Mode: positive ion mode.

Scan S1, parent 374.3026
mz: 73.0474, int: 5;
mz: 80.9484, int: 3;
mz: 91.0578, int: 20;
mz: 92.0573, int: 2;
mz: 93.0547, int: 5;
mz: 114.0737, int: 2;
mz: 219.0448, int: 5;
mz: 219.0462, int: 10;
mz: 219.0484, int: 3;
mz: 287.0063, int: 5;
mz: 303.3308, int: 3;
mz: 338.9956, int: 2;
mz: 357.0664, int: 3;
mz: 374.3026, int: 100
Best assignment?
Composition C22H41NNaO2+; not identified further. Another ion of the same compound would help confirm this. Eluted at 2146 s.

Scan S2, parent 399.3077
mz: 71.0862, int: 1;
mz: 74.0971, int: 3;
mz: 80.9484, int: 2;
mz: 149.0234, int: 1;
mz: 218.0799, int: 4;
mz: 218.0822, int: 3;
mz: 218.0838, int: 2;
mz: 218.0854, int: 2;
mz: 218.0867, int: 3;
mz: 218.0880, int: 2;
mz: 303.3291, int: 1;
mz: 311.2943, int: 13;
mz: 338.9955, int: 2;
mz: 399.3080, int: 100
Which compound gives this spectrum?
Low-mass fragments fit 74.0971 C4H12N+, 71.0862 C5H11+. Formula: undetermined. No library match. Eluted at 2148 s.

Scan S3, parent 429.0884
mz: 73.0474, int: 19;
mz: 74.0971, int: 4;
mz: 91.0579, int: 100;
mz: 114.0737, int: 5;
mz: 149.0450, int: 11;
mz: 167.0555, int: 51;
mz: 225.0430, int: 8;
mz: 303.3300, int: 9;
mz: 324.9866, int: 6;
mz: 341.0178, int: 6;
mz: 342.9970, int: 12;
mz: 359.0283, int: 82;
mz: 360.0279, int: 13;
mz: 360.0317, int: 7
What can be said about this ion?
Likely siloxane background ion. (p = 0.95). Eluted at 2148 s.

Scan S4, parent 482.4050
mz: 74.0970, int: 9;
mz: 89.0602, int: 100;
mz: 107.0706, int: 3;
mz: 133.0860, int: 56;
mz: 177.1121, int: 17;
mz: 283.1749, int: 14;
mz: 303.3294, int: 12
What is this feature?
Likely formula C25H52O7 ([M+NH4]+, ion C25H56NO7+). (p = 0.87). Eluted at 2163 s.
Peaks:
  m/z 283.1749 C12H27O7+
Ranked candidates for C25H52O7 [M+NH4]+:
  CCCCCCCCCCCCCOCCOCCOCCOCCOCCOCCO, p=0.27
  CCCCCCCCCCCC(C)OCCOCCOCCOCCOCCOCCO (in silico), p=0.08
  something else, p=0.65

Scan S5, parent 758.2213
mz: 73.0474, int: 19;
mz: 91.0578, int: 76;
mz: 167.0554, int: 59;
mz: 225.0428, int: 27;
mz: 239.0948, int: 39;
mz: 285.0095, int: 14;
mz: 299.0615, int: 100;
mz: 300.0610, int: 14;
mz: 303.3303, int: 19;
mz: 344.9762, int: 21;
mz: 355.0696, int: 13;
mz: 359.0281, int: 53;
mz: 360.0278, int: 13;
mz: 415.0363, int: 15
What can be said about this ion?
Likely siloxane background ion. (p = 0.95). Eluted at 2166 s.

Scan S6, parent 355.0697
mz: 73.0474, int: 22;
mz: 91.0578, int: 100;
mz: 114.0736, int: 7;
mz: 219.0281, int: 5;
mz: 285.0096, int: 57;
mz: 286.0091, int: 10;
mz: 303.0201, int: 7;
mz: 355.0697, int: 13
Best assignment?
Likely siloxane background ion. (p = 0.95). Eluted at 2175 s.

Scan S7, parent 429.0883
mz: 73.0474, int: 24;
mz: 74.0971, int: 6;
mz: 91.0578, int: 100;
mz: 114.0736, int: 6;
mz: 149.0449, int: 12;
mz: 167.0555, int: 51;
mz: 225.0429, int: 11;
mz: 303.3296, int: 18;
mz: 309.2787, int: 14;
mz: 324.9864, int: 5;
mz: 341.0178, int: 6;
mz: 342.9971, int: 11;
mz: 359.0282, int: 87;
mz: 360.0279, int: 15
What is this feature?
Likely siloxane background ion. (p = 0.95). Eluted at 2180 s.

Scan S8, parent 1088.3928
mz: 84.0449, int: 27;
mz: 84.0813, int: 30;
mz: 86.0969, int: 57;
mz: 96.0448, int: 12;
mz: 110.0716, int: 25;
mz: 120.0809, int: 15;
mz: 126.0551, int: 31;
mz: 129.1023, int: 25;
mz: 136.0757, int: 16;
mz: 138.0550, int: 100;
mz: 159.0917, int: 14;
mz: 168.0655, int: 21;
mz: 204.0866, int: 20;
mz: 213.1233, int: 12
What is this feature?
Low-mass fragments fit 159.0917 C10H11N2+, 120.0809 C8H10N+, 110.0716 C5H8N3+, 96.0448 C5H6NO+, 86.0969 C5H12N+, 84.0813 C5H10N+, 84.0449 C4H6NO+. Possible markers: 110.0716 (histidine immonium), 86.0969 (leucine or isoleucine immonium), 84.0813 (lysine or pipecolate immonium). Formula: undetermined. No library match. Eluted at 2189 s.

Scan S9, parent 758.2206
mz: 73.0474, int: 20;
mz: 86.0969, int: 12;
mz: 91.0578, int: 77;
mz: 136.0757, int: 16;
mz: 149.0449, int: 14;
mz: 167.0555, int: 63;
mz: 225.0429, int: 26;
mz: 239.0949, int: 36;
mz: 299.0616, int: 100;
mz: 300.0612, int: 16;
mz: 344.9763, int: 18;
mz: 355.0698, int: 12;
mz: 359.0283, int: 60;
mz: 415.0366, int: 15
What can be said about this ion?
Likely siloxane background ion. (p = 0.95). Eluted at 2210 s.

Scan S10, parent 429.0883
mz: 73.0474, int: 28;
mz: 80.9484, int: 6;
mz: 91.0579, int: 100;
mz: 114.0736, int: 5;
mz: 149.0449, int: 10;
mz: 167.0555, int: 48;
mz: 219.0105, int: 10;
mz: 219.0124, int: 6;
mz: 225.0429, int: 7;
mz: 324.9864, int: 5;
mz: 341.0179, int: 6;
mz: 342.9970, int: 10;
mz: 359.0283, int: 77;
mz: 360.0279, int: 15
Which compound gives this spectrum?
Likely siloxane background ion. (p = 0.95). Eluted at 2212 s.

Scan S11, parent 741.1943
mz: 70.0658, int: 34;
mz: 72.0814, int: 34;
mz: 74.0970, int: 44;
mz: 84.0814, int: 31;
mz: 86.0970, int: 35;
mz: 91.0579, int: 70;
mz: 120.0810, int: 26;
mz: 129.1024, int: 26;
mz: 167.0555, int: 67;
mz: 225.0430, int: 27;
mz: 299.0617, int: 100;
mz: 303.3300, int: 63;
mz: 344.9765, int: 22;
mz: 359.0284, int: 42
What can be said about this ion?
Likely siloxane background ion. (p = 0.95). Eluted at 2214 s.

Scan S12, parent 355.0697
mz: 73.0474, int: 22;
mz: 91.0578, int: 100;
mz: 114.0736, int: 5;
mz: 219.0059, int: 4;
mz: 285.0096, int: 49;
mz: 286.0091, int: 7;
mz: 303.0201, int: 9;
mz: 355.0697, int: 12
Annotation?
Likely siloxane background ion. (p = 0.95). Eluted at 2217 s.

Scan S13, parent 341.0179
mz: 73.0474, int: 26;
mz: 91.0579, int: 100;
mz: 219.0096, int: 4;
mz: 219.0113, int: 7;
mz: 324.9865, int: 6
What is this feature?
Ranked ion formulas (unconfirmed): C14H14ClN2O2S2+ (51% of fragment height). If right, neutral C14H13ClN2O2S2, [M+H]+. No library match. Eluted at 2228 s.

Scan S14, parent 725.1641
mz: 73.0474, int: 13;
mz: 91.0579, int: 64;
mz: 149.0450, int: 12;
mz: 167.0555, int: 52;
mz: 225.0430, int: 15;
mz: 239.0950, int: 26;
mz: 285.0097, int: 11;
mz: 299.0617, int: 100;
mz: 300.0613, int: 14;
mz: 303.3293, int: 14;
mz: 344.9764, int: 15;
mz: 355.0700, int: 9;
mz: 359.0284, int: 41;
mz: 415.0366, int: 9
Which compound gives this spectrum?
Likely siloxane background ion. (p = 0.95). Eluted at 2230 s.

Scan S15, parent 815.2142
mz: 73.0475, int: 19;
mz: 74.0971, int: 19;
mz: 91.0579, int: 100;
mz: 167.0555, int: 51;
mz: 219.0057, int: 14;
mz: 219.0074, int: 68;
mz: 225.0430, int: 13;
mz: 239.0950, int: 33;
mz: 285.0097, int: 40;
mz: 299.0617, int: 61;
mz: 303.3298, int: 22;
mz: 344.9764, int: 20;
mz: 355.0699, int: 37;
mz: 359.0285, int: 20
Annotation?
Likely siloxane background ion. (p = 0.95). Eluted at 2231 s.

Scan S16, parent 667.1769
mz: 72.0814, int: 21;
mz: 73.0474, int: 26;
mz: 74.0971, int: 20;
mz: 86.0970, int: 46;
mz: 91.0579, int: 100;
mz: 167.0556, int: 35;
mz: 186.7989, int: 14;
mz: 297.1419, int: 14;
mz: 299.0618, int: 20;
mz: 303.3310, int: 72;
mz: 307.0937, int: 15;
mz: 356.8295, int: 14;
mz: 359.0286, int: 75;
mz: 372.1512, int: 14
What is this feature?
Low-mass fragments fit 86.0970 C5H12N+, 74.0971 C4H12N+, 72.0814 C4H10N+. Possible markers: 86.0970 (leucine or isoleucine immonium). Formula: undetermined. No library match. Eluted at 2233 s.

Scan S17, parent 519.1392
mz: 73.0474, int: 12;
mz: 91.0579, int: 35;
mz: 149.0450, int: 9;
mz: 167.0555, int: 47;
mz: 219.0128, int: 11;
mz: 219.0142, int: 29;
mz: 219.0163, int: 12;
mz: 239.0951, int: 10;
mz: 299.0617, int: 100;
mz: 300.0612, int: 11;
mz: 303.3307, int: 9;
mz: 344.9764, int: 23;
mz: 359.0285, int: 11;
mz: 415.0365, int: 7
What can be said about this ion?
Likely siloxane background ion. (p = 0.95). Eluted at 2234 s.

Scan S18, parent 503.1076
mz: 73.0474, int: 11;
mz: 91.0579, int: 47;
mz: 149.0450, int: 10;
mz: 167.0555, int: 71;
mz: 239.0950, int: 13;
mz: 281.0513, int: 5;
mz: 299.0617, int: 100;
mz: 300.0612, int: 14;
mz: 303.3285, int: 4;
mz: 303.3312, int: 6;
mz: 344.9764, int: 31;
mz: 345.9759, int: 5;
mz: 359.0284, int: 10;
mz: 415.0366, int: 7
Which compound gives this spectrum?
Likely siloxane background ion. (p = 0.95). Eluted at 2255 s.

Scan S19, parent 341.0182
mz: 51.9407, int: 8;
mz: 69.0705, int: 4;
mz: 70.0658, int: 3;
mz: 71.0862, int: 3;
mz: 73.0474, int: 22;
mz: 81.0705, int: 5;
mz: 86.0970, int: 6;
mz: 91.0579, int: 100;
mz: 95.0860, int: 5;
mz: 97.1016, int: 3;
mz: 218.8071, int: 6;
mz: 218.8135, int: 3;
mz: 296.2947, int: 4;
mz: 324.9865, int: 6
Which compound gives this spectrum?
Ranked ion formulas (unconfirmed): C14H14ClN2O2S2+ (66% of fragment height). If right, neutral C14H13ClN2O2S2, [M+H]+. If C14H14ClN2O2S2+: main product ions: 324.9865 C13H10ClN2O2S2+, 95.0860 C7H11+, 81.0705 C6H9+. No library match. Eluted at 2260 s.

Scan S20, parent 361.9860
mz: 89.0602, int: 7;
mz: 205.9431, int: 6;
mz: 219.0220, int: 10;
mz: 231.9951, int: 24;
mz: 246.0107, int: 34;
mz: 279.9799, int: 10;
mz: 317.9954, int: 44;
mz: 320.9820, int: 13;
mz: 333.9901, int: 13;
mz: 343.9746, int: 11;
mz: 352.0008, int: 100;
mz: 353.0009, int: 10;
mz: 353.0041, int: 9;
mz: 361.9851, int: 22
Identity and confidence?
Likely metal adduct ion. (p = 0.57). Eluted at 2261 s.

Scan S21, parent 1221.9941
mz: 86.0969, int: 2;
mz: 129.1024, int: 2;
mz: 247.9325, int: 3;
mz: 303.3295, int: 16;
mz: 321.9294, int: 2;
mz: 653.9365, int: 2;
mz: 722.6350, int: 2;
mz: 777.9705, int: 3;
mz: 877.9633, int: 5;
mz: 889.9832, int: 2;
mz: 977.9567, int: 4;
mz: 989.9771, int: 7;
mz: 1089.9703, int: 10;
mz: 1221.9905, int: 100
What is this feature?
Low-mass fragments fit 86.0969 C5H12N+. Formula: undetermined. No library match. Eluted at 2262 s.

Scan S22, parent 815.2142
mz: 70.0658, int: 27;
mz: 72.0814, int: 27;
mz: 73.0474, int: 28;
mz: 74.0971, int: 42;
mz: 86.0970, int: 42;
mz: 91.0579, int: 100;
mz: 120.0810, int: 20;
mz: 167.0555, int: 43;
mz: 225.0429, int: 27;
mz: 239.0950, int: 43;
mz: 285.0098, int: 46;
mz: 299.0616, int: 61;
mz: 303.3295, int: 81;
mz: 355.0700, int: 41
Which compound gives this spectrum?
Likely siloxane background ion. This scan alone may not settle the call. (p = 0.93). Eluted at 2265 s.

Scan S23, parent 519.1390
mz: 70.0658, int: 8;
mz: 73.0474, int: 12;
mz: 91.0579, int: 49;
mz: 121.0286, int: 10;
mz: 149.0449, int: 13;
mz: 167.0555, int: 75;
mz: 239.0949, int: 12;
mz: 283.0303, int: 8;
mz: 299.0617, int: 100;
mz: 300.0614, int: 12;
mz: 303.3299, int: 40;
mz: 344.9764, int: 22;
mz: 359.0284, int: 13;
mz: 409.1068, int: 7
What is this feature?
Likely siloxane background ion. (p = 0.95). Eluted at 2267 s.

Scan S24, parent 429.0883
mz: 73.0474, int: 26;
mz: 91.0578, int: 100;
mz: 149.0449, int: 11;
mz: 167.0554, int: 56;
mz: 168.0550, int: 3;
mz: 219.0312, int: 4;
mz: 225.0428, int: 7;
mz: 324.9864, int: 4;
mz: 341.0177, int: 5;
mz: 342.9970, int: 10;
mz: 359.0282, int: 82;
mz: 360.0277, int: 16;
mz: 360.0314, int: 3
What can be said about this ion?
Likely siloxane background ion. (p = 0.95). Eluted at 2277 s.

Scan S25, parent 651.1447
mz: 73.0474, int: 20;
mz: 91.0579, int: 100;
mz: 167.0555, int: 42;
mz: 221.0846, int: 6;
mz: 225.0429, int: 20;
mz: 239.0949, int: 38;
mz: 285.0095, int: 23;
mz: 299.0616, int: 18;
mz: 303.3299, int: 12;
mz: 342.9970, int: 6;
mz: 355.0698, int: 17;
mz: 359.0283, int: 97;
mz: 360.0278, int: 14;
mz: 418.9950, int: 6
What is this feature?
Likely siloxane background ion. (p = 0.95). Eluted at 2284 s.

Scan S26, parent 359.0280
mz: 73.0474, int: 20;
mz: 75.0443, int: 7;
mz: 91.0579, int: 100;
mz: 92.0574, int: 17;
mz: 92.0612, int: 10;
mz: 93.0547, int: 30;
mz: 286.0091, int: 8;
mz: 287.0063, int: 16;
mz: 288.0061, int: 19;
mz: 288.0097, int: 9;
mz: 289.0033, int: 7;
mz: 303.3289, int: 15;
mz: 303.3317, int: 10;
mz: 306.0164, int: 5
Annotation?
Low-mass fragments fit 93.0547 C3H9O3+, 75.0443 C3H7O2+. Formula: undetermined. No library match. Eluted at 2286 s.

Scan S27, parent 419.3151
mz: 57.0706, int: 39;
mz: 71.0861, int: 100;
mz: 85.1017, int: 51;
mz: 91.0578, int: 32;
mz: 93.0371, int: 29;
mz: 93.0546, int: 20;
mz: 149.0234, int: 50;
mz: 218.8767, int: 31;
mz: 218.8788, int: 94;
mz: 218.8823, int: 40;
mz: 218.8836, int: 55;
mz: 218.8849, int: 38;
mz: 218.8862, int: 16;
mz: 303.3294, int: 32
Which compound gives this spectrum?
Likely formula C26H42O4 ([M+H]+, ion C26H43O4+). Some main peaks are unassigned, so the spectrum may be mixed. Eluted at 2289 s.

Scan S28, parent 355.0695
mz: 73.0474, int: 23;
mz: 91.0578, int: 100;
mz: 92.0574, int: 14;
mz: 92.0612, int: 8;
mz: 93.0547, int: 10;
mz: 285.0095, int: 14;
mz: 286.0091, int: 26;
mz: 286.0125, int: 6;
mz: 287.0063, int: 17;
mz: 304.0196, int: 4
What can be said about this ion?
Likely siloxane background ion. This scan alone may not settle the call. (p = 0.93). Eluted at 2290 s.

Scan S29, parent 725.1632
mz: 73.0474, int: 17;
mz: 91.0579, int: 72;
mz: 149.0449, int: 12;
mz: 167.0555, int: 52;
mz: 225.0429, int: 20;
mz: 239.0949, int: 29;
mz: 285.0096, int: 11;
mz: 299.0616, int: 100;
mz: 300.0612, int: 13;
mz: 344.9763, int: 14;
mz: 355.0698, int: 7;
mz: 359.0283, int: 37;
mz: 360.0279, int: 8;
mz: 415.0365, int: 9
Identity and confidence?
Likely siloxane background ion. (p = 0.95). Eluted at 2294 s.

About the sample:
Species: Vipera
MS platform: Q Exactive HF
Preparation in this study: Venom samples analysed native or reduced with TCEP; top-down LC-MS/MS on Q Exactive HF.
Material: venom
Treatment: reduced with TCEP
Data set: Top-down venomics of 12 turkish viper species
Keywords: Venom, Top-down proteomics, Top-down venomics
MassIVE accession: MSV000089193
